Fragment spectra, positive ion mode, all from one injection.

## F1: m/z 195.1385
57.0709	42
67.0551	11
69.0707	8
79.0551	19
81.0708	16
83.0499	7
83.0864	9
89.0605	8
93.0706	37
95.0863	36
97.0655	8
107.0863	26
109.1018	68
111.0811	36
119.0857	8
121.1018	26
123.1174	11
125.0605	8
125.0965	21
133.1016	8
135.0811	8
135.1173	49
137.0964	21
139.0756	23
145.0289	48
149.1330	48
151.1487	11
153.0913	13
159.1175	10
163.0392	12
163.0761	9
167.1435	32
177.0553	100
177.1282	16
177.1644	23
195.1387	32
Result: Ion formula C12H19O2+; adduct and structure open. (p = 1.00). Observed at 997 s.
Fragment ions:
  57.0709 = C4H9+ loss of C8H10O2
  67.0551 = C5H7+ loss of C7H12O2
  69.0707 = C5H9+ loss of C7H10O2
  79.0551 = C6H7+ loss of C6H12O2
  81.0708 = C6H9+ loss of C6H10O2
  83.0499 = C5H7O+ loss of C7H12O
  83.0864 = C6H11+ loss of C6H8O2
  93.0706 = C7H9+ loss of C5H10O2
  95.0863 = C7H11+ loss of C5H8O2
  97.0655 = C6H9O+ loss of C6H10O
  107.0863 = C8H11+ loss of C4H8O2
  109.1018 = C8H13+ loss of C4H6O2
  111.0811 = C7H11O+ loss of C5H8O
  119.0857 = C9H11+ loss of C3H8O2
  121.1018 = C9H13+ loss of C3H6O2
  123.1174 = C9H15+ loss of C3H4O2
  125.0605 = C7H9O2+ loss of C5H10
  125.0965 = C8H13O+ loss of C4H6O
  133.1016 = C10H13+ loss of C2H6O2
  135.0811 = C9H11O+ loss of C3H8O
  135.1173 = C10H15+ loss of C2H4O2
  137.0964 = C9H13O+ loss of C3H6O
  139.0756 = C8H11O2+ loss of C4H8
  149.1330 = C11H17+ loss of CH2O2
  151.1487 = C11H19+ loss of CO2
  153.0913 = C9H13O2+ loss of C3H6
  159.1175 = C12H15+ loss of 2 H2O
  167.1435 = C11H19O+ loss of CO
  177.1282 = C12H17O+ loss of H2O
  195.1387 = C12H19O2+ (precursor)

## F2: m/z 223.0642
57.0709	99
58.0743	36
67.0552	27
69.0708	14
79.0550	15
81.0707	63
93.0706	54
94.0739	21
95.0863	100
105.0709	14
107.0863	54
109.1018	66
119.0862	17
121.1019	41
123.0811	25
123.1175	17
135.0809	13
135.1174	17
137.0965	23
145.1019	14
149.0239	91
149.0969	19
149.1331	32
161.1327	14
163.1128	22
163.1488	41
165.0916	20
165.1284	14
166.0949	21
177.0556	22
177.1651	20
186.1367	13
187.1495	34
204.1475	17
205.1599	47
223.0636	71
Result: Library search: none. No formula scored well. By mass alone: 119.0862 C9H11+, 107.0863 C8H11+, 105.0709 C8H9+, 95.0863 C7H11+, 93.0706 C7H9+, 81.0707 C6H9+, 79.0550 C6H7+, 69.0708 C5H9+, 67.0552 C5H7+, 57.0709 C4H9+. Observed at 997 s.

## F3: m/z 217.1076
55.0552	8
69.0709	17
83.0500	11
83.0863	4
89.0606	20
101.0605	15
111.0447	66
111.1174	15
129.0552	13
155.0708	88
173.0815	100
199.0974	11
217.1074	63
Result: [M+H]+ of C10H16O5; best candidate, uncertain: Lactone G (AA-DEG), O=C1CCCCC(=O)OCCOCCO1. (p = 0.61). Observed at 1002 s.
Chance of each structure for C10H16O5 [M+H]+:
  Lactone G (AA-DEG), O=C1CCCCC(=O)OCCOCCO1: 0.61
  other: 0.39
Fragment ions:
  55.0552 = C4H7+ loss of C6H10O5
  69.0709 = C5H9+ loss of C5H8O5
  83.0500 = C5H7O+ loss of C5H10O4
  83.0863 = C6H11+ loss of C4H6O5
  89.0606 = C4H9O2+ loss of C6H8O3
  101.0605 = C5H9O2+ loss of C5H8O3
  111.0447 = C6H7O2+ loss of C4H10O3
  111.1174 = C8H15+ loss of C2H2O5
  129.0552 = C6H9O3+ loss of C4H8O2
  155.0708 = C8H11O3+ loss of C2H6O2
  173.0815 = C8H13O4+ loss of C2H4O
  199.0974 = C10H15O4+ loss of H2O
  217.1074 = C10H17O5+ (precursor)

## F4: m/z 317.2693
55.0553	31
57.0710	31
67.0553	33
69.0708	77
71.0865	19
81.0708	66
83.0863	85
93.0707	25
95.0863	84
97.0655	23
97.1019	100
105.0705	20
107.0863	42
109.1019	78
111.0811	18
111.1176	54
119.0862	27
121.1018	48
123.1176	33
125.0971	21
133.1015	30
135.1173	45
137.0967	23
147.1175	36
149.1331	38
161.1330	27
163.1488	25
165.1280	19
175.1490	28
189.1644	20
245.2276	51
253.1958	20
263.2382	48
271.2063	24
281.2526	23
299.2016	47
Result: [M+H]+ of C18H36O4; probably 9,10-Dihydroxystearic acid, CCCCCCCCC(O)C(O)CCCCCCCC(=O)O or a near isomer. Class: Fatty Acyls. (p = 0.83). Observed at 1003 s.
Fragment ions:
  55.0553 = C4H7+
  57.0710 = C4H9+
  67.0553 = C5H7+
  69.0708 = C5H9+
  71.0865 = C5H11+
  81.0708 = C6H9+
  83.0863 = C6H11+
  93.0707 = C7H9+
  95.0863 = C7H11+
  97.0655 = C6H9O+
  97.1019 = C7H13+
  105.0705 = C8H9+
  107.0863 = C8H11+
  109.1019 = C8H13+
  111.0811 = C7H11O+
  111.1176 = C8H15+
  119.0862 = C9H11+ loss of C9H26O4
  121.1018 = C9H13+ loss of C9H24O4
  123.1176 = C9H15+ loss of C9H22O4
  125.0971 = C8H13O+ loss of C10H24O3
  133.1015 = C10H13+ loss of C8H24O4
  135.1173 = C10H15+ loss of C8H22O4
  137.0967 = C9H13O+ loss of C9H24O3
  147.1175 = C11H15+ loss of C7H22O4
  149.1331 = C11H17+ loss of C7H20O4
  161.1330 = C12H17+ loss of C6H20O4
  163.1488 = C12H19+ loss of C6H18O4
  165.1280 = C11H17O+ loss of C7H20O3
  245.2276 = C18H29+ loss of H8O4
  263.2382 = C18H31O+ loss of 3 H2O

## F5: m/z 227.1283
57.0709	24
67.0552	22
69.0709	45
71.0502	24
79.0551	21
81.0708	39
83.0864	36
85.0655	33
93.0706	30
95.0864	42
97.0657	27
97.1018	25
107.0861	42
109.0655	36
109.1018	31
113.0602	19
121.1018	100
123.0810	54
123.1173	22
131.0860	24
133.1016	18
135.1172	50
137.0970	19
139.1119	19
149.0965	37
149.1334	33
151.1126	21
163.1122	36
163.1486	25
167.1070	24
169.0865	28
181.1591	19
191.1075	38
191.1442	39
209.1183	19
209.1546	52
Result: Likely formula C12H18O4 ([M+H]+, ion C12H19O4+). (p = 0.76). Observed at 1003 s.
Fragment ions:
  57.0709 = C4H9+ loss of C8H10O4
  67.0552 = C5H7+ loss of C7H12O4
  69.0709 = C5H9+ loss of C7H10O4
  71.0502 = C4H7O+ loss of C8H12O3
  79.0551 = C6H7+ loss of C6H12O4
  81.0708 = C6H9+ loss of C6H10O4
  83.0864 = C6H11+ loss of C6H8O4
  85.0655 = C5H9O+ loss of C7H10O3
  93.0706 = C7H9+ loss of C5H10O4
  95.0864 = C7H11+ loss of C5H8O4
  97.0657 = C6H9O+ loss of C6H10O3
  97.1018 = C7H13+ loss of C5H6O4
  107.0861 = C8H11+ loss of C4H8O4
  109.0655 = C7H9O+ loss of C5H10O3
  109.1018 = C8H13+ loss of C4H6O4
  113.0602 = C6H9O2+ loss of C6H10O2
  121.1018 = C9H13+ loss of C3H6O4
  123.0810 = C8H11O+ loss of C4H8O3
  123.1173 = C9H15+ loss of C3H4O4
  131.0860 = C10H11+ loss of C2H8O4
  133.1016 = C10H13+ loss of C2H6O4
  135.1172 = C10H15+ loss of C2H4O4
  137.0970 = C9H13O+ loss of C3H6O3
  139.1119 = C9H15O+ loss of C3H4O3
  149.0965 = C10H13O+ loss of C2H6O3
  149.1334 = C11H17+ loss of CH2O4
  151.1126 = C10H15O+ loss of C2H4O3
  163.1122 = C11H15O+ loss of CH2O2 + H2O
  167.1070 = C10H15O2+ loss of C2H4O2
  169.0865 = C9H13O3+ loss of C3H6O
  191.1075 = C12H15O2+ loss of 2 H2O
  209.1183 = C12H17O3+ loss of H2O

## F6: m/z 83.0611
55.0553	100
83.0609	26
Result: Likely formula C4H6N2 ([M+H]+, ion C4H7N2+). Observed at 1003 s.

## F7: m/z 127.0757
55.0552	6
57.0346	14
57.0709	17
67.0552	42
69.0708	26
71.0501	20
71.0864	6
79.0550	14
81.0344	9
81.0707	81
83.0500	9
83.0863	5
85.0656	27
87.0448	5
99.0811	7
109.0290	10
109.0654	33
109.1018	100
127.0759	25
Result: Ion formula C7H11O2+; adduct and structure open. (p = 1.00). Observed at 1004 s.
Fragment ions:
  55.0552 = C4H7+ loss of C3H4O2
  57.0346 = C3H5O+ loss of C4H6O
  57.0709 = C4H9+ loss of C3H2O2
  67.0552 = C5H7+ loss of C2H4O2
  69.0708 = C5H9+ loss of C2H2O2
  71.0501 = C4H7O+ loss of C3H4O
  71.0864 = C5H11+ loss of C2O2
  79.0550 = C6H7+ loss of CH4O2
  81.0344 = C5H5O+ loss of C2H6O
  81.0707 = C6H9+ loss of CH2O2
  83.0500 = C5H7O+ loss of C2H4O
  83.0863 = C6H11+ loss of CO2
  85.0656 = C5H9O+ loss of C2H2O
  87.0448 = C4H7O2+ loss of C3H4
  99.0811 = C6H11O+ loss of CO
  109.0654 = C7H9O+ loss of H2O
  127.0759 = C7H11O2+ (precursor)

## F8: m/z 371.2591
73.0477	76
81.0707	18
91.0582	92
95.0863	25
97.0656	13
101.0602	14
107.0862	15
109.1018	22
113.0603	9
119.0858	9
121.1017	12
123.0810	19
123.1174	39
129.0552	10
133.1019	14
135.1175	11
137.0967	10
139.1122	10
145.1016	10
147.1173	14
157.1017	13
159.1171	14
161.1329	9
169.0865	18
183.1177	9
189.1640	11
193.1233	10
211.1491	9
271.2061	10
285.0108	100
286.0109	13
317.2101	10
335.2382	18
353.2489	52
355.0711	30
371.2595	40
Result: Likely formula C24H38O5 ([M+H-2H2O]+, ion C24H35O3+). Class: Steroids and steroid derivatives. (p = 0.73). Observed at 1004 s.
Fragment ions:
  81.0707 = C6H9+
  95.0863 = C7H11+
  97.0656 = C6H9O+
  101.0602 = C5H9O2+
  107.0862 = C8H11+
  109.1018 = C8H13+
  113.0603 = C6H9O2+
  119.0858 = C9H11+
  121.1017 = C9H13+
  123.0810 = C8H11O+
  123.1174 = C9H15+
  129.0552 = C6H9O3+
  133.1019 = C10H13+
  135.1175 = C10H15+
  137.0967 = C9H13O+
  139.1122 = C9H15O+
  145.1016 = C11H13+
  147.1173 = C11H15+
  157.1017 = C12H13+
  159.1171 = C12H15+
  161.1329 = C12H17+
  169.0865 = C9H13O3+
  183.1177 = C14H15+ loss of C10H20O3
  189.1640 = C14H21+ loss of C10H14O3
  193.1233 = C12H17O2+ loss of C12H18O
  211.1491 = C16H19+ loss of C8H16O3
  271.2061 = C19H27O+ loss of C5H8O2
  335.2382 = C24H31O+ loss of 2 H2O
  353.2489 = C24H33O2+ loss of H2O
  371.2595 = C24H35O3+ (precursor)

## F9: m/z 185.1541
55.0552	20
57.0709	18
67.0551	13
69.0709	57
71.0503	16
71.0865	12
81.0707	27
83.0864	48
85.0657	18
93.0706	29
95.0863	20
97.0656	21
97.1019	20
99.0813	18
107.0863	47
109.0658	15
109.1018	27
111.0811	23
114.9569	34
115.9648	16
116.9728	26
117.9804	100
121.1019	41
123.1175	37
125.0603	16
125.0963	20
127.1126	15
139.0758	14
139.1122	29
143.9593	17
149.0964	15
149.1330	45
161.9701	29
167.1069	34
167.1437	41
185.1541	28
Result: Likely formula C11H20O2 ([M+H]+, ion C11H21O2+). (p = 0.95). Observed at 1005 s.
Fragment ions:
  55.0552 = C4H7+ loss of C7H14O2
  57.0709 = C4H9+ loss of C7H12O2
  67.0551 = C5H7+ loss of C6H14O2
  69.0709 = C5H9+ loss of C6H12O2
  71.0503 = C4H7O+ loss of C7H14O
  71.0865 = C5H11+ loss of C6H10O2
  81.0707 = C6H9+ loss of C5H12O2
  83.0864 = C6H11+ loss of C5H10O2
  85.0657 = C5H9O+ loss of C6H12O
  93.0706 = C7H9+ loss of C4H12O2
  95.0863 = C7H11+ loss of C4H10O2
  97.0656 = C6H9O+ loss of C5H12O
  97.1019 = C7H13+ loss of C4H8O2
  99.0813 = C6H11O+ loss of C5H10O
  107.0863 = C8H11+ loss of C3H10O2
  109.1018 = C8H13+ loss of C3H8O2
  111.0811 = C7H11O+ loss of C4H10O
  121.1019 = C9H13+ loss of C2H8O2
  123.1175 = C9H15+ loss of C2H6O2
  125.0963 = C8H13O+ loss of C3H8O
  127.1126 = C8H15O+ loss of C3H6O
  139.1122 = C9H15O+ loss of C2H6O
  149.1330 = C11H17+ loss of 2 H2O
  167.1437 = C11H19O+ loss of H2O
  185.1541 = C11H21O2+ (precursor)

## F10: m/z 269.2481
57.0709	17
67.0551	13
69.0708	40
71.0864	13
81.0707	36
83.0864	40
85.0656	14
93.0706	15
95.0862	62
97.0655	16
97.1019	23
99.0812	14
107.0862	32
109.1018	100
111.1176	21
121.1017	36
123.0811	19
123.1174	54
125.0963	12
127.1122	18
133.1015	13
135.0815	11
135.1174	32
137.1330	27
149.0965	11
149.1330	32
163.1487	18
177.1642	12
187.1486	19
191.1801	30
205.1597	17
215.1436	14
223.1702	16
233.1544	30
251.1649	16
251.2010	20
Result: Likely formula C17H32O2 ([M+H]+, ion C17H33O2+). (p = 0.83). Observed at 1005 s.
Chance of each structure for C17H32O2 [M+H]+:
  CC(O)CC1C(C)(O)CCC2C(C)(C)CCCC21C: 0.16
  other: 0.84
Fragment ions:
  57.0709 = C4H9+
  67.0551 = C5H7+
  69.0708 = C5H9+
  71.0864 = C5H11+ loss of C12H22O2
  81.0707 = C6H9+ loss of C11H24O2
  83.0864 = C6H11+ loss of C11H22O2
  85.0656 = C5H9O+ loss of C12H24O
  93.0706 = C7H9+ loss of C10H24O2
  95.0862 = C7H11+ loss of C10H22O2
  97.0655 = C6H9O+ loss of C11H24O
  97.1019 = C7H13+ loss of C10H20O2
  99.0812 = C6H11O+ loss of C11H22O
  107.0862 = C8H11+ loss of C9H22O2
  109.1018 = C8H13+ loss of C9H20O2
  111.1176 = C8H15+ loss of C9H18O2
  121.1017 = C9H13+ loss of C8H20O2
  123.0811 = C8H11O+ loss of C9H22O
  123.1174 = C9H15+ loss of C8H18O2
  125.0963 = C8H13O+ loss of C9H20O
  127.1122 = C8H15O+ loss of C9H18O
  133.1015 = C10H13+ loss of C7H20O2
  135.1174 = C10H15+ loss of C7H18O2
  137.1330 = C10H17+ loss of C7H16O2
  191.1801 = C14H23+ loss of C3H10O2

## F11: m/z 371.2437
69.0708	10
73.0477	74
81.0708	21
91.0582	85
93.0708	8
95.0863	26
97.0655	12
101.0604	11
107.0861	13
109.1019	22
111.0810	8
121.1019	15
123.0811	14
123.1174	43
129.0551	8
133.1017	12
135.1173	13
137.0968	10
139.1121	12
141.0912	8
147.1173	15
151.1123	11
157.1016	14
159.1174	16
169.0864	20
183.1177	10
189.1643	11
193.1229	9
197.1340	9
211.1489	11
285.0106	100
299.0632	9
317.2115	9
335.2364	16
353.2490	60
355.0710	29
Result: Best ion formula, uncertain: C20H35O6+. This ion alone may not settle the call. Some main peaks are unassigned, so the spectrum may be mixed. Observed at 1005 s.

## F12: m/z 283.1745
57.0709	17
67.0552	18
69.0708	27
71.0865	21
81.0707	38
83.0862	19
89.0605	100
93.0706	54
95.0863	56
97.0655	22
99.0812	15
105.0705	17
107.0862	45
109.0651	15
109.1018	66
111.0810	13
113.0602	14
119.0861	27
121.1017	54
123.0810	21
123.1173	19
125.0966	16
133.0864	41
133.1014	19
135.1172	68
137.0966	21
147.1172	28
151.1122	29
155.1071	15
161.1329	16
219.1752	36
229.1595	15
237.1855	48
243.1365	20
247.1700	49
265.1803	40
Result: Best ion formula, uncertain: C12H27O7+. This scan alone may not settle the call. (p = 0.52). Observed at 1007 s.
Chance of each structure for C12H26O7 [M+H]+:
  Hexaethylene glycol, OCCOCCOCCOCCOCCOCCO: 0.13
  other: 0.87
Fragment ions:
  57.0709 = C4H9+
  67.0552 = C5H7+
  69.0708 = C5H9+
  71.0865 = C5H11+
  81.0707 = C6H9+
  83.0862 = C6H11+
  89.0605 = C4H9O2+ loss of C8H18O5
  93.0706 = C7H9+ loss of C5H18O7
  95.0863 = C7H11+ loss of C5H16O7
  97.0655 = C6H9O+ loss of C6H18O6
  99.0812 = C6H11O+ loss of C6H16O6
  105.0705 = C8H9+ loss of C4H18O7
  107.0862 = C8H11+ loss of C4H16O7
  109.0651 = C7H9O+ loss of C5H18O6
  109.1018 = C8H13+ loss of C4H14O7
  111.0810 = C7H11O+ loss of C5H16O6
  113.0602 = C6H9O2+ loss of C6H18O5
  119.0861 = C9H11+ loss of C3H16O7
  121.1017 = C9H13+ loss of C3H14O7
  123.0810 = C8H11O+ loss of C4H16O6
  123.1173 = C9H15+ loss of C3H12O7
  125.0966 = C8H13O+ loss of C4H14O6
  133.0864 = C6H13O3+ loss of C6H14O4
  133.1014 = C10H13+ loss of C2H14O7
  135.1172 = C10H15+ loss of C2H12O7
  137.0966 = C9H13O+ loss of C3H14O6
  147.1172 = C11H15+ loss of CH12O7
  151.1122 = C10H15O+ loss of C2H12O6
  155.1071 = C9H15O2+ loss of C3H12O5

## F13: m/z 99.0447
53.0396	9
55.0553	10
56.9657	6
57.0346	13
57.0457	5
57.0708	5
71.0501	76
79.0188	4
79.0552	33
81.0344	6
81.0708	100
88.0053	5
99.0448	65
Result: Best ion formula, uncertain: C5H7O2+. Observed at 1008 s.

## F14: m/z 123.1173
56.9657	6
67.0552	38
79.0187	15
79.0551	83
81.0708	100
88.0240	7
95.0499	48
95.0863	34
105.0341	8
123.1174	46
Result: Ion formula C9H15+; adduct and structure open. This scan alone may not settle the call. (p = 0.98). Observed at 1011 s.
Fragment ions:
  67.0552 = C5H7+ loss of C4H8
  79.0551 = C6H7+ loss of C3H8
  81.0708 = C6H9+ loss of C3H6
  95.0863 = C7H11+ loss of C2H4
  123.1174 = C9H15+ (precursor)

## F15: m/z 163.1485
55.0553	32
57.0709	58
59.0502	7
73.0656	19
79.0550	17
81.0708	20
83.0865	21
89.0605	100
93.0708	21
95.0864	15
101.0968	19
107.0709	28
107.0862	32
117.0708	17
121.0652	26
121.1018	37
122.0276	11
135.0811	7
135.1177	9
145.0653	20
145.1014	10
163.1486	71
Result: Ion formula C12H19+; adduct and structure open. This ion alone may not settle the call. (p = 0.98). Observed at 1014 s.
Fragment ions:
  55.0553 = C4H7+ loss of C8H12
  57.0709 = C4H9+ loss of C8H10
  79.0550 = C6H7+ loss of C6H12
  81.0708 = C6H9+ loss of C6H10
  83.0865 = C6H11+ loss of C6H8
  93.0708 = C7H9+ loss of C5H10
  95.0864 = C7H11+ loss of C5H8
  107.0862 = C8H11+ loss of C4H8
  121.1018 = C9H13+ loss of C3H6
  135.1177 = C10H15+ loss of C2H4
  163.1486 = C12H19+ (precursor)

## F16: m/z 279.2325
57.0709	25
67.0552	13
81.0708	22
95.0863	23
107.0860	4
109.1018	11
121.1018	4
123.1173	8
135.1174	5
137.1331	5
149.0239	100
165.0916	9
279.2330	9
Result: Ion formula C18H31O2+; adduct and structure open. Some main peaks are unassigned, so the spectrum may be mixed. Observed at 1015 s.

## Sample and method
Species: Mus musculus
Instrument: Q-Exactive
Study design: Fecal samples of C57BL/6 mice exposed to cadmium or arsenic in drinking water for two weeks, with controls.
Time: 2 weeks exposure
Material: feces
Strain: C57BL/6
Method: nanoLC Q-Exactive positive DDA
Medium: drinking water
Project: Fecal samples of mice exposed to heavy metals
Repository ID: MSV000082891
